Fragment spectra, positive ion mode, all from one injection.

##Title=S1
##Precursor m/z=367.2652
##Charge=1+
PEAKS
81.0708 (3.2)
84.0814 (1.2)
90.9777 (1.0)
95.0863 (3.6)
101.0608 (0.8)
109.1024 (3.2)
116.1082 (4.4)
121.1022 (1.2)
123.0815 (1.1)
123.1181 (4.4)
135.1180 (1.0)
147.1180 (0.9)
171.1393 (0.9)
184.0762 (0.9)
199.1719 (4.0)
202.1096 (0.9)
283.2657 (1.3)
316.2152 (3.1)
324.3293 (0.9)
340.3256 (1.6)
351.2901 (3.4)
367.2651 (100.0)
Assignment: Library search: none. No confident formula. By mass alone: 135.1180 C10H15+, 123.1181 C9H15+, 121.1022 C9H13+, 109.1024 C8H13+, 95.0863 C7H11+, 84.0814 C5H10N+, 81.0708 C6H9+. RT = 5.8 min

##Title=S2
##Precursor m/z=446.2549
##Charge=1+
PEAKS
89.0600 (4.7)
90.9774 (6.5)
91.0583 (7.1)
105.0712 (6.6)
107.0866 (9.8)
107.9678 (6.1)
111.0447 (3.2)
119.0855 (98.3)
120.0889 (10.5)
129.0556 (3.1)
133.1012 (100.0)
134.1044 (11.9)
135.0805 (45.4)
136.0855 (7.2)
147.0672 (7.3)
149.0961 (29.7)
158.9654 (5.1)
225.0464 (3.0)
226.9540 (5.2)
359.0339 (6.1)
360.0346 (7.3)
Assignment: C25H36NO6+; most likely C25H32O6 as [M+NH4]+. No structure assigned. (p = 0.79). RT = 5.7 min.
Ranked candidates for C25H32O6 [M+NH4]+: Cc1ccc(C2OC3COC(c4ccc(C(C)C)cc4)OC3C(C(O)CO)O2)cc1C, p=0.12 | Cc1ccc(C2OCC3OC(c4ccc(C(C)C)cc4)OC(C(O)CO)C3O2)cc1C, p=0.04 | other, p=0.84
Annotated peaks: 105.0712 = C8H9+ | 107.0866 = C8H11+ | 119.0855 = C9H11+ | 133.1012 = C10H13+ | 135.0805 = C9H11O+ | 149.0961 = C10H13O+

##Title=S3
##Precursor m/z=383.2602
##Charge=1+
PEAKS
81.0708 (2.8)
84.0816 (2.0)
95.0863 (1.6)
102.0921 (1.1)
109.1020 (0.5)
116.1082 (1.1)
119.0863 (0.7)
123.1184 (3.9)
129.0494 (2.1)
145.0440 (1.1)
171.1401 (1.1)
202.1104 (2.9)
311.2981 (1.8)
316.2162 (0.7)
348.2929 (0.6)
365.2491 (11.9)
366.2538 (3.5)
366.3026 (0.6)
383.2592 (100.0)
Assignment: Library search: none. No confident formula. Losses from the precursor: H2O to 365.2491. By mass alone: 123.1184 C9H15+, 95.0863 C7H11+, 84.0816 C5H10N+, 81.0708 C6H9+. RT = 5.8 min

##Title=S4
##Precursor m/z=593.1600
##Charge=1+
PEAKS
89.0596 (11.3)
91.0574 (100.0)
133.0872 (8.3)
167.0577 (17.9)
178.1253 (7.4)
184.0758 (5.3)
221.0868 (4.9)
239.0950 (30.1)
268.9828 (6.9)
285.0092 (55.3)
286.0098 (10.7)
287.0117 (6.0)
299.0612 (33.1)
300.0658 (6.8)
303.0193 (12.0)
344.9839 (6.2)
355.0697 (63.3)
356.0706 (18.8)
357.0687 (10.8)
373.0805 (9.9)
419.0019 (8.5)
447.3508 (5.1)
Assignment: Reads as siloxane background ion. (p = 0.95). RT = 5.7 min

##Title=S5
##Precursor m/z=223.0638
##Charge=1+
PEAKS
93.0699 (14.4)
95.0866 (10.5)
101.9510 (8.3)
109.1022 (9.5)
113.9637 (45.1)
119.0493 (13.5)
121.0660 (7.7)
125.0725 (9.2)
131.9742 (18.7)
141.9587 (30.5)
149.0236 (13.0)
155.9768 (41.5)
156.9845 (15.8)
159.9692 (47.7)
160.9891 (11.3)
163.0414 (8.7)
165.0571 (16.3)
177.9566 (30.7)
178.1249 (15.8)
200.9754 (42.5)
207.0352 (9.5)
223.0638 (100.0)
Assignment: Reads as inorganic or metal-containing ion. A better scan would help confirm this. (p = 0.78). RT = 5.7 min

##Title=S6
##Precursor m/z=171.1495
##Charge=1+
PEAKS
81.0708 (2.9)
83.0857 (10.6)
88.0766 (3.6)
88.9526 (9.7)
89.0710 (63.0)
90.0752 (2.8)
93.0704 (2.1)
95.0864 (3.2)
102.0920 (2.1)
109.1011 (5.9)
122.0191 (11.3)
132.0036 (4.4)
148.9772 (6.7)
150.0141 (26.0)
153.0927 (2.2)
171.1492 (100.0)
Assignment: Tentative composition C9H19N2O+. (p = 0.57). RT = 5.7 min.
Annotated peaks: 81.0708 = C6H9+ loss of C3H10N2O | 83.0857 = C6H11+ loss of C3H8N2O | 88.0766 = C4H10NO+ loss of C5H9N | 89.0710 = C3H9N2O+ loss of C6H10 | 95.0864 = C7H11+ loss of C2H8N2O | 109.1011 = C8H13+ loss of CH6N2O | 171.1492 = precursor

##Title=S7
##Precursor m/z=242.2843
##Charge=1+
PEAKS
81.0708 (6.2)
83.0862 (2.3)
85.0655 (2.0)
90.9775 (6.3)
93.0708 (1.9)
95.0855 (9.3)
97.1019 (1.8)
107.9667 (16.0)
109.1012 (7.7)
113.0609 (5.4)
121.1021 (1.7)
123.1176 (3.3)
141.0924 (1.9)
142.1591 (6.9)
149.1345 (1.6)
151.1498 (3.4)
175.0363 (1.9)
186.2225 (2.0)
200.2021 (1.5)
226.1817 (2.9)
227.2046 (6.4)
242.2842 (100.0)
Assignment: Tentative composition C16H36N+. RT = 5.7 min

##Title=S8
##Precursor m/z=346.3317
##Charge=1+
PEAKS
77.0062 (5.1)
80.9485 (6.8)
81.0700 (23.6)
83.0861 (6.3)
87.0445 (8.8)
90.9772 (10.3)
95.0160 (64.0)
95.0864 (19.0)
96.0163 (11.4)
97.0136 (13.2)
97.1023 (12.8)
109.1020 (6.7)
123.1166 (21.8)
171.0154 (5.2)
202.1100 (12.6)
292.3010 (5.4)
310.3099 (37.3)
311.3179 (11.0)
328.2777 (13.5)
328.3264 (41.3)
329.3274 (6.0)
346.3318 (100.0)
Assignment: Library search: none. No confident formula. Losses from the precursor: 2 H2O to 310.3099. By mass alone: 109.1020 C8H13+, 97.1023 C7H13+, 95.0864 C7H11+, 87.0445 C4H7O2+, 83.0861 C6H11+. RT = 5.7 min

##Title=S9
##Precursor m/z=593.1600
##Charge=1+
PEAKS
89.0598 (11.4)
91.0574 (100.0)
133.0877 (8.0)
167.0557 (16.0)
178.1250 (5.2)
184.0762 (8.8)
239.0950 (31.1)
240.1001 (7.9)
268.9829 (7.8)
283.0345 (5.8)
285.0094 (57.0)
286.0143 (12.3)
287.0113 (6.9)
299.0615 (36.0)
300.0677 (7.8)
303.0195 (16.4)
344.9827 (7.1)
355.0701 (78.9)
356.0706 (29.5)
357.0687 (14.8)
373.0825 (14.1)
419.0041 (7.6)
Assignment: Reads as siloxane background ion. (p = 0.95). RT = 5.8 min

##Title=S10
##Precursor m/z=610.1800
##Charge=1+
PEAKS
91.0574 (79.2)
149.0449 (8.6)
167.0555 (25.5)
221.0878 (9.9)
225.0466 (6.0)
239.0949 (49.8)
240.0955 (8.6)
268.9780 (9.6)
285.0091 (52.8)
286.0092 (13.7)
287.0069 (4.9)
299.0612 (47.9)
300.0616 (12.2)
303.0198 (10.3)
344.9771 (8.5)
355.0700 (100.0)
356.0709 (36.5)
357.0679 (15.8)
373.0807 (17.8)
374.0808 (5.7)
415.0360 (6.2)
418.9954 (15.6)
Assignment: Reads as siloxane background ion. (p = 0.95). RT = 5.8 min

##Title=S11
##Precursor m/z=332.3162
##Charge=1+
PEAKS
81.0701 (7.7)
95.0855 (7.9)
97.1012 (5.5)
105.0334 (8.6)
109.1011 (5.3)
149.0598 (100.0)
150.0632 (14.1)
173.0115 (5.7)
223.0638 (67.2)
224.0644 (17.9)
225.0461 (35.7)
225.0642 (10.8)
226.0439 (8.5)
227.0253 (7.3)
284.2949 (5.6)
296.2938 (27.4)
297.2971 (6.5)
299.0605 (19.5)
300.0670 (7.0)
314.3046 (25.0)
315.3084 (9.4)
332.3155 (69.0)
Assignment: Tentative composition C19H42NO3+. RT = 5.7 min

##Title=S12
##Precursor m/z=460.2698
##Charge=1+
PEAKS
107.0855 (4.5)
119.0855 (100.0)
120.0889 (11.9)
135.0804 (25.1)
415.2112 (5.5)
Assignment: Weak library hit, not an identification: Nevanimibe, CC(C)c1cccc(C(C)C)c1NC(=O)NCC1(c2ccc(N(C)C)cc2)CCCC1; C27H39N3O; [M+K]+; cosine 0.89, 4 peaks. No confident formula. RT = 5.7 min

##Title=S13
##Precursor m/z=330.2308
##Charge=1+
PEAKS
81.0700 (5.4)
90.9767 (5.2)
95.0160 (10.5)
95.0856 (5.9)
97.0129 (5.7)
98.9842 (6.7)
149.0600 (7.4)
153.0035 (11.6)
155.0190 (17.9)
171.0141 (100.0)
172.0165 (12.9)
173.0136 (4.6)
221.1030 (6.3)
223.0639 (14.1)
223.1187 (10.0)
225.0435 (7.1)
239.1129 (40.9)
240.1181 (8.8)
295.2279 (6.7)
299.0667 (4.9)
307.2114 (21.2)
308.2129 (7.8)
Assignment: Tentative composition C17H32NO5+. This spectrum alone may not be enough to confirm it. Much of the strong signal is not assigned to this ion. RT = 5.8 min

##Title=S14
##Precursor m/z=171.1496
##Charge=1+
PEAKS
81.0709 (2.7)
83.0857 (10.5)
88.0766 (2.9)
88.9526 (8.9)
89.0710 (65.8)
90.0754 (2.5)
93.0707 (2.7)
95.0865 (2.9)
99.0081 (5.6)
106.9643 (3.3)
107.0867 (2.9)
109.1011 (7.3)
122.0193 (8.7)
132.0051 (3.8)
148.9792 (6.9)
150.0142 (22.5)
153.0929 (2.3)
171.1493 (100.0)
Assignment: Tentative composition C9H19N2O+. (p = 0.57). RT = 5.9 min.
Annotated peaks: 81.0709 = C6H9+ loss of C3H10N2O | 83.0857 = C6H11+ loss of C3H8N2O | 88.0766 = C4H10NO+ loss of C5H9N | 89.0710 = C3H9N2O+ loss of C6H10 | 93.0707 = C7H9+ loss of C2H10N2O | 95.0865 = C7H11+ loss of C2H8N2O | 107.0867 = C8H11+ loss of CH8N2O | 109.1011 = C8H13+ loss of CH6N2O | 171.1493 = precursor

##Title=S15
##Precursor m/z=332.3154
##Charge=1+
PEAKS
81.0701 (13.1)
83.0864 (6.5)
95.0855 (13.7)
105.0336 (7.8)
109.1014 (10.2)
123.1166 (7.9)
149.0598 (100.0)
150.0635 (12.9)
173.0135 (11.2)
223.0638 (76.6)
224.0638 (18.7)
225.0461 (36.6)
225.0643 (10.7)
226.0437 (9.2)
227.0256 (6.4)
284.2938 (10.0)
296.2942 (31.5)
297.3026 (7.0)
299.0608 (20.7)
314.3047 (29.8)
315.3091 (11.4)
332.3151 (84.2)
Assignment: Tentative composition C19H42NO3+. RT = 5.8 min

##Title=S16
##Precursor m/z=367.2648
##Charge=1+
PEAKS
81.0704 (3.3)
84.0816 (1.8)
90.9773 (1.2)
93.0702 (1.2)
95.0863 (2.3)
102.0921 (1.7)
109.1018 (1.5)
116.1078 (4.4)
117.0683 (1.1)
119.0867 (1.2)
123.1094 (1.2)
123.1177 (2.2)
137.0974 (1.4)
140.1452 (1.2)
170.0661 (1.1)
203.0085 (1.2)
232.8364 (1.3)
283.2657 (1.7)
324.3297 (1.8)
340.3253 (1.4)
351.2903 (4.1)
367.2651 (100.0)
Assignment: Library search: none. No confident formula. By mass alone: 140.1452 C9H18N+, 123.1177 C9H15+, 109.1018 C8H13+, 95.0863 C7H11+, 93.0702 C7H9+, 84.0816 C5H10N+, 81.0704 C6H9+. RT = 5.7 min

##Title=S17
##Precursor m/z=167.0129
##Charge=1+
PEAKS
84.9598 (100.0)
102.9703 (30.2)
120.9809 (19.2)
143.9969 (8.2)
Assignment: Reads as inorganic or metal-containing ion. (p = 0.80). RT = 5.8 min

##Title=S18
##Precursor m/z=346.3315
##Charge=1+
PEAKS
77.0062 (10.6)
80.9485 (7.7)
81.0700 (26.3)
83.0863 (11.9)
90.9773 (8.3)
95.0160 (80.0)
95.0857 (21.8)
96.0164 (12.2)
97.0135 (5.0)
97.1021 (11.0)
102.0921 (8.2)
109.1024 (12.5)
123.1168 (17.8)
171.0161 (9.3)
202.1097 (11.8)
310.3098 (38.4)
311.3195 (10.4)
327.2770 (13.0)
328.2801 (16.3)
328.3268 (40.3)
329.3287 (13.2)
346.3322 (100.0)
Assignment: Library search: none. No confident formula. Losses from the precursor: 2 H2O to 310.3098. By mass alone: 109.1024 C8H13+, 97.1021 C7H13+, 83.0863 C6H11+. RT = 5.8 min

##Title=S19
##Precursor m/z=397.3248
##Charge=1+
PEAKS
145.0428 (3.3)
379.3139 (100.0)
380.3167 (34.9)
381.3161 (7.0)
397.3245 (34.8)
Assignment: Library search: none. Tentative formulas, best first: C26H41N2O+ 0.29. Losses from the precursor: H2O to 379.3139. RT = 5.7 min

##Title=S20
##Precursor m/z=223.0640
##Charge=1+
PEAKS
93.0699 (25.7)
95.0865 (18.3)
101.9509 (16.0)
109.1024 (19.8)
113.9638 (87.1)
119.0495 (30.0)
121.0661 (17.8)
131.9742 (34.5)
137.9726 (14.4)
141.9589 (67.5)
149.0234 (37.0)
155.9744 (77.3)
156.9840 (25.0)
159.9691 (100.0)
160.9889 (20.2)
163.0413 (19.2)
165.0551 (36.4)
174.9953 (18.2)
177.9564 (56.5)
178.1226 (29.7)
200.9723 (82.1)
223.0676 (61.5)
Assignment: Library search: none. No confident formula. Losses from the precursor: C2H4O2 to 163.0413. By mass alone: 95.0865 C7H11+. RT = 5.8 min

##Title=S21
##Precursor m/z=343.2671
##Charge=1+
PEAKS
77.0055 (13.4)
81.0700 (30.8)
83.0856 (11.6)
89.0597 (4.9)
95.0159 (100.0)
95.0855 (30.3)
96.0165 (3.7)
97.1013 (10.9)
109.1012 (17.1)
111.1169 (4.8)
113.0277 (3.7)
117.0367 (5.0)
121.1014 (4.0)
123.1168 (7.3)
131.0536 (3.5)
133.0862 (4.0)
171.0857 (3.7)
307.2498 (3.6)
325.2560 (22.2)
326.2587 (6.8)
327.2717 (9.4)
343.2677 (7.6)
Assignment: C20H39O2S+; most likely C20H38O2S as [M+H]+. No structure assigned. (p = 0.78). RT = 5.8 min.
Annotated peaks: 77.0055 = C2H5OS+ | 81.0700 = C6H9+ | 83.0856 = C6H11+ | 95.0159 = C2H7O2S+ | 95.0855 = C7H11+ | 97.1013 = C7H13+ | 109.1012 = C8H13+ | 111.1169 = C8H15+ | 117.0367 = C5H9OS+ | 121.1014 = C9H13+ | 123.1168 = C9H15+ | 325.2560 = C20H37OS+ loss of H2O | 343.2677 = precursor

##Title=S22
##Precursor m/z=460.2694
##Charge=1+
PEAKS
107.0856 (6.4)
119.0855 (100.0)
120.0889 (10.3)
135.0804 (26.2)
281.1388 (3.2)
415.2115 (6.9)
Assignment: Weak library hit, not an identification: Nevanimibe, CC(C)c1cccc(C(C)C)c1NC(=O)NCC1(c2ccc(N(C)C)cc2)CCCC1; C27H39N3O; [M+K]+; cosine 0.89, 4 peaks. No confident formula. RT = 5.8 min

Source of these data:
Mass spectrometer: Q Exactive
Study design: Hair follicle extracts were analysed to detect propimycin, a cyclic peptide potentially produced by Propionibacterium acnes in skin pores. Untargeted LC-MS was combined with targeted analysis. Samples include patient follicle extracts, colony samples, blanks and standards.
Run type: blank
Data set: hair follicles propimycin detection
MassIVE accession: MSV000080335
